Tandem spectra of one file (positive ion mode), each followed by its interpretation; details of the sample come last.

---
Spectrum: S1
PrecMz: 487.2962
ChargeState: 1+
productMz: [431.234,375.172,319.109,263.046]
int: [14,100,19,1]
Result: [M+H]+ of C29H43O4P; best candidate, uncertain: CC(C)(C)c1cc2c(c(C(C)(C)C)c1)OP(=O)(O)Oc1c(cc(C(C)(C)C)cc1C(C)(C)C)C2. Likely class: Organic phosphoric acids and derivatives. RT = 368 s.
Peak assignments: 431.234: C25H36O4P+ | 375.172: C21H28O4P+ | 319.109: C17H20O4P+
Possible structures for C29H43O4P [M+H]+ (probability): CC(C)(C)c1cc2c(c(C(C)(C)C)c1)OP(=O)(O)Oc1c(cc(C(C)(C)C)cc1C(C)(C)C)C2 (54%) | CC(C)(C)c1ccc2c(C(C)(C)C)c1Cc1c(C(C)(C)C)ccc(c1C(C)(C)C)OP(=O)(O)O2 (4%) | COP1(=O)Oc2c(cc(C(C)(C)C)cc2C(C)(C)C)-c2cc(C(C)(C)C)cc(C(C)(C)C)c2O1 (4%) | CC(C)(C)c1cc2c(c(C(C)(C)C)c1)Cc1c(cc(C(C)(C)C)cc1C(C)(C)C)OP(=O)(O)O2 (4%) | something else (34%)

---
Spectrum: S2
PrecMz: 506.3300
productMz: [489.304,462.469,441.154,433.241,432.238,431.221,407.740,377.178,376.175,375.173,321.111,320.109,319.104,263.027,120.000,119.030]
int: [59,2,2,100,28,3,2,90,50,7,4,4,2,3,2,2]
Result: Best ion formula, uncertain: C29H47NO4P+. What was isolated is the M+2 isotope of that ion. RT = 371 s

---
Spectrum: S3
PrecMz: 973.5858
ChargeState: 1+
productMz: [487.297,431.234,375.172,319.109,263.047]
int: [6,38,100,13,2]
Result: Best ion formula, uncertain: C58H87O8P2+. RT = 375 s.
Peak assignments: 487.297: C29H44O4P+ | 431.234: C25H36O4P+ | 375.172: C21H28O4P+ | 319.109: C17H20O4P+
Possible structures for C29H43O4P [2M+H]+ (probability): CC(C)(C)c1cc2c(c(C(C)(C)C)c1)OP(=O)(O)Oc1c(cc(C(C)(C)C)cc1C(C)(C)C)C2 (30%) | something else (70%)

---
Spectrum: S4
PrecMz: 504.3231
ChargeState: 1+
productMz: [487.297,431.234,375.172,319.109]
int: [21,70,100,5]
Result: Best ion formula, uncertain: C29H47NO4P+. RT = 377 s.
Peak assignments: 487.297: C29H44O4P+ | 431.234: C25H36O4P+ | 375.172: C21H28O4P+ | 319.109: C17H20O4P+
Possible structures for C29H43O4P [M+NH4]+ (probability): CC(C)(C)c1cc2c(c(C(C)(C)C)c1)OP(=O)(O)Oc1c(cc(C(C)(C)C)cc1C(C)(C)C)C2 (47%) | something else (53%)

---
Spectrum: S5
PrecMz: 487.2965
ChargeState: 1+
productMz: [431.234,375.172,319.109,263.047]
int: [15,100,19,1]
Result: [M+H]+ of C29H43O4P; best candidate, uncertain: CC(C)(C)c1cc2c(c(C(C)(C)C)c1)OP(=O)(O)Oc1c(cc(C(C)(C)C)cc1C(C)(C)C)C2. Likely class: Organic phosphoric acids and derivatives. RT = 378 s.
Peak assignments: 431.234: C25H36O4P+ | 375.172: C21H28O4P+ | 319.109: C17H20O4P+
Possible structures for C29H43O4P [M+H]+ (probability): CC(C)(C)c1cc2c(c(C(C)(C)C)c1)OP(=O)(O)Oc1c(cc(C(C)(C)C)cc1C(C)(C)C)C2 (54%) | CC(C)(C)c1ccc2c(C(C)(C)C)c1Cc1c(C(C)(C)C)ccc(c1C(C)(C)C)OP(=O)(O)O2 (4%) | COP1(=O)Oc2c(cc(C(C)(C)C)cc2C(C)(C)C)-c2cc(C(C)(C)C)cc(C(C)(C)C)c2O1 (4%) | CC(C)(C)c1cc2c(c(C(C)(C)C)c1)Cc1c(cc(C(C)(C)C)cc1C(C)(C)C)OP(=O)(O)O2 (4%) | something else (34%)

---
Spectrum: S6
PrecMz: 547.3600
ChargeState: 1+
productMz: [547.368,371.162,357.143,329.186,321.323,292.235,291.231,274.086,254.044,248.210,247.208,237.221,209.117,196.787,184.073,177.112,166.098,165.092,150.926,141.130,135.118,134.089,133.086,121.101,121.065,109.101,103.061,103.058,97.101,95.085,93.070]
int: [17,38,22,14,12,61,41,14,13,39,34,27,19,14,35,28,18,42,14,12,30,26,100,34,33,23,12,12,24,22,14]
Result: Fragments with one fitting formula: 133.086 C6H13O3+, 121.101 C9H13+, 121.065 C8H9O+, 109.101 C8H13+, 97.101 C7H13+, 95.085 C7H11+, 93.070 C7H9+. Often a marker: 133.086 (polyethylene glycol unit); isomers are possible. No confident formula. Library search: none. RT = 386 s

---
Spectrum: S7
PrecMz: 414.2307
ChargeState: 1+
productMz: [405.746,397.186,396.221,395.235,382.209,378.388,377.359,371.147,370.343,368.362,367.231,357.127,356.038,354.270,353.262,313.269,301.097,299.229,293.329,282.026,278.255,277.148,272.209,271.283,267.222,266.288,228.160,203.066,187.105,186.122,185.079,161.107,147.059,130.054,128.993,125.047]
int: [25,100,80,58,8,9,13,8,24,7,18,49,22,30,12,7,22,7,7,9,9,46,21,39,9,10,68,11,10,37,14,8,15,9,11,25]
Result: Precursor loses H2O to 396.221. Fragments with one fitting formula: 161.107 C10H13N2+. No confident formula. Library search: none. RT = 402 s

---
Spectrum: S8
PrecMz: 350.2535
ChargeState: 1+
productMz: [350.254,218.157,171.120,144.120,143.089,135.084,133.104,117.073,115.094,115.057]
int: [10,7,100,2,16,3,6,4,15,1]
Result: Tentative formulas, best first: C18H40NOS2+, score 0.20. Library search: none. RT = 408 s

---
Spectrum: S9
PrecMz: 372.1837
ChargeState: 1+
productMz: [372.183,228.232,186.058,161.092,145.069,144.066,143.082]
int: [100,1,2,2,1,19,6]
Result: Fragments with one fitting formula: 161.092 C6H13N2O3+, 144.066 C6H10NO3+, 143.082 C6H11N2O2+. No confident formula. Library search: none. RT = 409 s

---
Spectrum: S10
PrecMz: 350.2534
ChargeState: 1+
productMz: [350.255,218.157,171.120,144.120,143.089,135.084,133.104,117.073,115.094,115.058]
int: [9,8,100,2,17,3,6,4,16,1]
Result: Tentative formulas, best first: C18H40NOS2+, score 0.18. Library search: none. RT = 428 s

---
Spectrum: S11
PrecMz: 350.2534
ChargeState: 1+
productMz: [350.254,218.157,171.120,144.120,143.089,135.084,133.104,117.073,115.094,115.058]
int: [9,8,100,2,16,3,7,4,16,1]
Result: Tentative formulas, best first: C18H40NOS2+, score 0.21. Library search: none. RT = 439 s

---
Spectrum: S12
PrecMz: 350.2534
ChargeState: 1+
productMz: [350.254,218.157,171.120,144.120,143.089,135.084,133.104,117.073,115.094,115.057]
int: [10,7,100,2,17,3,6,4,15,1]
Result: Tentative formulas, best first: C18H40NOS2+, score 0.19. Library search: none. RT = 450 s

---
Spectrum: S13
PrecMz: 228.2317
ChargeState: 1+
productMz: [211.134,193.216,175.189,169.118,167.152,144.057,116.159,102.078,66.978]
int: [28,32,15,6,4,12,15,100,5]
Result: Best ion formula, uncertain: C14H30NO+. This scan alone may not settle the call. Some main peaks are unassigned, so the spectrum may be mixed. RT = 458 s

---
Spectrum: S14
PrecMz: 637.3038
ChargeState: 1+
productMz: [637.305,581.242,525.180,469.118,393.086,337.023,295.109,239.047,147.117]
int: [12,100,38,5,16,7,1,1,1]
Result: Best ion formula, uncertain: C33H51O8P2+. This ion alone may not settle the call. RT = 478 s.
Peak assignments: 637.305: precursor | 581.242: C29H43O8P2+ | 525.180: C25H35O8P2+ | 469.118: C21H27O8P2+ | 393.086: C15H23O8P2+ | 337.023: C11H15O8P2+

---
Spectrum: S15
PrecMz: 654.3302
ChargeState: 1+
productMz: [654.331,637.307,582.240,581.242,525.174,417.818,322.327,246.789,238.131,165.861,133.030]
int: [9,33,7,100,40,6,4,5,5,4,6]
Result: Likely formula C33H50O8P2 ([M+NH4]+, ion C33H54NO8P2+). This scan alone may not settle the call. RT = 478 s.
Peak assignments: 654.331: precursor | 637.307: C33H51O8P2+ | 581.242: C29H43O8P2+
Possible structures for C33H50O8P2 [M+NH4]+ (probability): CC(C)(C)c1ccc(OP2(=O)OCC3(CO2)COP(=O)(Oc2ccc(C(C)(C)C)cc2C(C)(C)C)OC3)c(C(C)(C)C)c1 (28%) | something else (72%)

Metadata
Instrument: LTQ Velos ETD
Run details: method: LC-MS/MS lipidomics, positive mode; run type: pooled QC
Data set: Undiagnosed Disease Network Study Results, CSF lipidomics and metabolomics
